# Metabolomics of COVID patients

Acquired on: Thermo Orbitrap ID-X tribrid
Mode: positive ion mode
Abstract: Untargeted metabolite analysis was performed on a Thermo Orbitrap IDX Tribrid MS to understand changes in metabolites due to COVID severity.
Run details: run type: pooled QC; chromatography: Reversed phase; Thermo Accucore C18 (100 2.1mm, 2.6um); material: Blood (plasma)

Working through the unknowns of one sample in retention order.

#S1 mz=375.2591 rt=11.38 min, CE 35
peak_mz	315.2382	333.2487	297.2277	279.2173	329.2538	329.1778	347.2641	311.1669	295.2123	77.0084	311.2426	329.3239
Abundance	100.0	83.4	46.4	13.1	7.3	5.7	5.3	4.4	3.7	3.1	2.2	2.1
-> Neutral losses: C2H2O to 333.2487, C2H4O2 to 315.2382. No confident formula. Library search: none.

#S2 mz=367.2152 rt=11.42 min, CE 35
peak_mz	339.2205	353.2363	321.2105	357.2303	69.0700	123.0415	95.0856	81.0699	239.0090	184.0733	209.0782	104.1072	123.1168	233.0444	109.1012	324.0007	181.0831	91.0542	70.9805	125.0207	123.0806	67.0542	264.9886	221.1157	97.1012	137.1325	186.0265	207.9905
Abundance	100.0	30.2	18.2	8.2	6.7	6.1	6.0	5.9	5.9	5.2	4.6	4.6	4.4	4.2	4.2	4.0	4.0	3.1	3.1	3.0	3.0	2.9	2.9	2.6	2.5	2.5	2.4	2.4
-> Neutral losses: CO to 339.2205, CH2O2 to 321.2105. Fragments with one fitting formula: 95.0856 C7H11+, 81.0699 C6H9+, 69.0700 C5H9+. No confident formula. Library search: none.

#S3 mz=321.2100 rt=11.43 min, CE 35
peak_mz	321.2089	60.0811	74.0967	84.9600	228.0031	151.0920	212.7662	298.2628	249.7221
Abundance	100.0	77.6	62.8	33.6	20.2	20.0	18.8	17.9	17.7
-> Fragments with one fitting formula: 74.0967 C4H12N+, 60.0811 C3H10N+. No confident formula. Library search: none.

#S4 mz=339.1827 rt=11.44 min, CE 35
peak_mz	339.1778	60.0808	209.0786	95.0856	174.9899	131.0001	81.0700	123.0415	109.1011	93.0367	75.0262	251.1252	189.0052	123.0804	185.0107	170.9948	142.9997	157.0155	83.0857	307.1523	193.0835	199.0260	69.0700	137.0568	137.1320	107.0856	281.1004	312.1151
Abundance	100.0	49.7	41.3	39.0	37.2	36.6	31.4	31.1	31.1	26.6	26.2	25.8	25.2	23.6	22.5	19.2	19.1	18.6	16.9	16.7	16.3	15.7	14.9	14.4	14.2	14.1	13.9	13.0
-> Fragments with one fitting formula: 123.0804 C8H11O+, 109.1011 C8H13+, 107.0856 C8H11+, 95.0856 C7H11+, 83.0857 C6H11+, 81.0700 C6H9+, 69.0700 C5H9+, 60.0808 C3H10N+. No confident formula. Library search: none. The spectrum may be mixed.

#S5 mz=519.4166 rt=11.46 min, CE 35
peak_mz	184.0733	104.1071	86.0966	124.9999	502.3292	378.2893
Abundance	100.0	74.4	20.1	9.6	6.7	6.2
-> Fragments with one fitting formula: 104.1071 C5H14NO+, 86.0966 C5H12N+. No confident formula. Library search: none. The spectrum may be mixed.

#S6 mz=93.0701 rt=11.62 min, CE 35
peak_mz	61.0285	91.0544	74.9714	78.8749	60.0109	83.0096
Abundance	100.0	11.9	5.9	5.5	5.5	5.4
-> Fragments with one fitting formula: 91.0544 C7H7+. No confident formula. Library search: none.

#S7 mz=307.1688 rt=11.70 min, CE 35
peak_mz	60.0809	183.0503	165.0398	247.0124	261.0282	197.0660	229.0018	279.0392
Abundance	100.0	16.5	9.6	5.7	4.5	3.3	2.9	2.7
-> Fragments with one fitting formula: 60.0809 C3H10N+. Formula candidates: C13H27N2O4S+ (score 0.20, explains 36%). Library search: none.

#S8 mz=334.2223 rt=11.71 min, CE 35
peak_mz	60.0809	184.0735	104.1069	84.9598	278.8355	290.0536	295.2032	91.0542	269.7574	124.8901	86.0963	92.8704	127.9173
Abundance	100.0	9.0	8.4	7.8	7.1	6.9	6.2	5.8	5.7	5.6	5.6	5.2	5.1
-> Fragments with one fitting formula: 104.1069 C5H14NO+, 91.0542 C7H7+, 86.0963 C5H12N+, 60.0809 C3H10N+. Formula candidates: C16H32NO6+ (score 0.39, explains 44%). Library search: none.

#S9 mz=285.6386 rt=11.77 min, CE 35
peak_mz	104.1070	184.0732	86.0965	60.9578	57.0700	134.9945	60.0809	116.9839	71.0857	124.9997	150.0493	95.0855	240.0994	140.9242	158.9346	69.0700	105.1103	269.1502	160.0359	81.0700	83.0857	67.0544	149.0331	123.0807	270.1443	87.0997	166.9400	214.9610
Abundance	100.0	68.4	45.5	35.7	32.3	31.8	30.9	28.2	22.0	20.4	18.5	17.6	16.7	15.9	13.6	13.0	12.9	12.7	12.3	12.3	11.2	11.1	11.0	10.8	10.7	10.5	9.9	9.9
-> Fragments with one fitting formula: 83.0857 C6H11+, 81.0700 C6H9+, 71.0857 C5H11+, 69.0700 C5H9+, 67.0544 C5H7+, 60.0809 C3H10N+, 57.0700 C4H9+. No confident formula. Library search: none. The spectrum may be mixed.

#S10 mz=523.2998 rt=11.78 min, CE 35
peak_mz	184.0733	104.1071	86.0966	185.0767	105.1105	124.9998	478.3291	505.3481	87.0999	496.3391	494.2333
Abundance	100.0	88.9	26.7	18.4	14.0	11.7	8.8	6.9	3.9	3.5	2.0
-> Fragments with one fitting formula: 104.1071 C5H14NO+, 86.0966 C5H12N+. No confident formula. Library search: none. The spectrum may be mixed.

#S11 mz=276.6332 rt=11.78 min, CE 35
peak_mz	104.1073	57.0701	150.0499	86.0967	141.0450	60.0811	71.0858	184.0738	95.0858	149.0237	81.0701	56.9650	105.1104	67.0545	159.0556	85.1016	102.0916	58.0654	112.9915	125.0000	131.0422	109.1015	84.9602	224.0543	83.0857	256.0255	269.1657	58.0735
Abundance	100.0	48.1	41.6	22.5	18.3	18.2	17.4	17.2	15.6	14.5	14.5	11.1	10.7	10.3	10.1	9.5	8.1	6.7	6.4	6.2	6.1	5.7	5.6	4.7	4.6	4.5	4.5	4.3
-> Reads as multiply charged ion. This ion alone may not settle the call. The spectrum may be mixed.

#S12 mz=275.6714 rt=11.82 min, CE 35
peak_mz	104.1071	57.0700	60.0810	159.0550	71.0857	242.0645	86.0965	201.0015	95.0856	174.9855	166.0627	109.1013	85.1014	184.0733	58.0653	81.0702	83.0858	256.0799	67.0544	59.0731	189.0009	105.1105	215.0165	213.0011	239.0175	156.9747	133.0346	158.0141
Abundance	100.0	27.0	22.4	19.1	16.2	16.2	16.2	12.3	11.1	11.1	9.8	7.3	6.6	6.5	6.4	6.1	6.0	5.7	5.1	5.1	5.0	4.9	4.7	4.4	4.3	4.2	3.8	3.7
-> Reads as multiply charged ion. This ion alone may not settle the call.

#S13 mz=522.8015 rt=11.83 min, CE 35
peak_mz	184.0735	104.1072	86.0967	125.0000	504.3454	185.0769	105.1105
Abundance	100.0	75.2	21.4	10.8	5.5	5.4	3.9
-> Fragments with one fitting formula: 104.1072 C5H14NO+, 86.0967 C5H12N+. No confident formula. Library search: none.

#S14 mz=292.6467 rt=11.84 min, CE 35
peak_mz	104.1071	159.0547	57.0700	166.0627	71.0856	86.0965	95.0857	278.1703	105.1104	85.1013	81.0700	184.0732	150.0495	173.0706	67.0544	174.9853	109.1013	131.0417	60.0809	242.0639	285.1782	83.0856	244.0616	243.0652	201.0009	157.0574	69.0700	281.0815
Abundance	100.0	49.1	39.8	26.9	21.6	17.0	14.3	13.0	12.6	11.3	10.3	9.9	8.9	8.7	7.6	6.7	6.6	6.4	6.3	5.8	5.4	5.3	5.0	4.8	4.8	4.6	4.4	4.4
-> Fragments with one fitting formula: 86.0965 C5H12N+, 85.1013 C6H13+, 83.0856 C6H11+, 81.0700 C6H9+, 71.0856 C5H11+, 67.0544 C5H7+, 60.0809 C3H10N+, 57.0700 C4H9+. No confident formula. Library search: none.

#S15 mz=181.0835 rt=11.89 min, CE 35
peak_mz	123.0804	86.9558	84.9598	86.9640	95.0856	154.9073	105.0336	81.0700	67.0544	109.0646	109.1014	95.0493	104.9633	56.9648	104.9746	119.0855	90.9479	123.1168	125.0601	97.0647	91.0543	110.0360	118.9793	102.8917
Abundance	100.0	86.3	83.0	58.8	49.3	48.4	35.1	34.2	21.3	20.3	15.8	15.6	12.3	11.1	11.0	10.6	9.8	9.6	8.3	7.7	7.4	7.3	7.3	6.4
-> Fragments with one fitting formula: 125.0601 C7H9O2+, 109.1014 C8H13+, 109.0646 C7H9O+, 97.0647 C6H9O+, 95.0856 C7H11+, 81.0700 C6H9+, 67.0544 C5H7+. No confident formula. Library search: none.
